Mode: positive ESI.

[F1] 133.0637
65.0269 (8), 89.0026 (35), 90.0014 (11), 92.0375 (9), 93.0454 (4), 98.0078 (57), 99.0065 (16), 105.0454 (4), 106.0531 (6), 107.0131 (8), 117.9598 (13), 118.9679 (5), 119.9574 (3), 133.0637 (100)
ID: Losses from the precursor: HCN to 106.0531. Small ions: 105.0454 C6H5N2+, 93.0454 C5H5N2+. Formula: undetermined. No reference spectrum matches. RT = 403 s

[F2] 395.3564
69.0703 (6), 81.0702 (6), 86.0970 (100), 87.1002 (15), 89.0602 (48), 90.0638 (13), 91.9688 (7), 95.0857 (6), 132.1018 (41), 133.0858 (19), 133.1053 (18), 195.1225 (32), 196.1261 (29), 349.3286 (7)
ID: Small ions: 95.0857 C7H11+, 89.0602 C4H9O2+, 86.0970 C5H12N+, 81.0702 C6H9+, 69.0703 C5H9+. Formula: undetermined. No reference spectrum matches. RT = 357 s

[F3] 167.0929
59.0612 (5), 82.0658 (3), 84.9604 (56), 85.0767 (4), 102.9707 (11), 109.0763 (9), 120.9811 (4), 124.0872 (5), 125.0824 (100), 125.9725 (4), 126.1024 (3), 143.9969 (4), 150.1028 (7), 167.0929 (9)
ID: C7H11N4O+; most likely C7H10N4O as [M+H]+. No structure assigned. Estimated probability 0.70. RT = 386 s.
Chance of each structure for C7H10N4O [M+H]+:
- CC(=O)Nc1nnc(C)c(C)n1 (in silico) 0.07
- CC(=O)Nc1nc(C)nc(C)n1 (in silico) 0.04
- something else 0.89
Peaks:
- 59.0612 C2H7N2+ (loss of C5H4N2O)
- 85.0767 C4H9N2+ (loss of C3H2N2O)
- 109.0763 C6H9N2+ (loss of CH2N2O)
- 124.0872 C6H10N3+ (loss of HNCO)
- 125.0824 C5H9N4+ (loss of C2H2O)
- 167.0929 C7H11N4O+ precursor

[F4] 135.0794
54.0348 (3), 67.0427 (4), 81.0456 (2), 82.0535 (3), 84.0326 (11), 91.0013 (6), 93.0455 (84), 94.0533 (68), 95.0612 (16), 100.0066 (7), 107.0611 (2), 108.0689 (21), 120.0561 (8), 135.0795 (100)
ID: Losses from the precursor: HCN to 108.0689. Small ions: 95.0612 C5H7N2+. Formula: undetermined. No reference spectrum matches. RT = 403 s

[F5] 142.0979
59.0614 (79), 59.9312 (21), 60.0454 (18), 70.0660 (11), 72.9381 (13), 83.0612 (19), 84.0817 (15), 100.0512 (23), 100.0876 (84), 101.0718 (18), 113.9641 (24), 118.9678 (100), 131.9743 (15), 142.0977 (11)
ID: Ion formula probably C6H12N3O+. The call may need more than this one scan. Estimated probability 0.72. RT = 399 s.
Peaks:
- 59.0614 C2H7N2+ (loss of C4H5NO)
- 60.0454 C2H6NO+ (loss of C4H6N2)
- 70.0660 C4H8N+ (loss of C2H4N2O)
- 83.0612 C4H7N2+ (loss of C2H5NO)
- 84.0817 C5H10N+ (loss of CH2N2O)
- 100.0512 C3H6N3O+ (loss of C3H6)
- 100.0876 C4H10N3+ (loss of C2H2O)
- 101.0718 C4H9N2O+ (loss of C2H3N)
- 142.0977 C6H12N3O+ precursor

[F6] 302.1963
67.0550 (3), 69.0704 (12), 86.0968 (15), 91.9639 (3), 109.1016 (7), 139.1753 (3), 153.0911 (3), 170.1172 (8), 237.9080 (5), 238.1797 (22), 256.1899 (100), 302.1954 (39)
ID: C15H28NO5+; most likely C15H27NO5 as [M+H]+. No structure assigned. RT = 77 s

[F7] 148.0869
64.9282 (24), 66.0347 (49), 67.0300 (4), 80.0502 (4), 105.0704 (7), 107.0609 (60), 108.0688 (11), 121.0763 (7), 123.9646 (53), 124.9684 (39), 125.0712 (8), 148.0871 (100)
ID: Composition C8H10N3+; not identified further. RT = 403 s

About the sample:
Source: Solanum tuberosum
MS platform: Orbitrap
This injection: extract: methanol with 1% acetic acid; material: tuber skin (periderm)
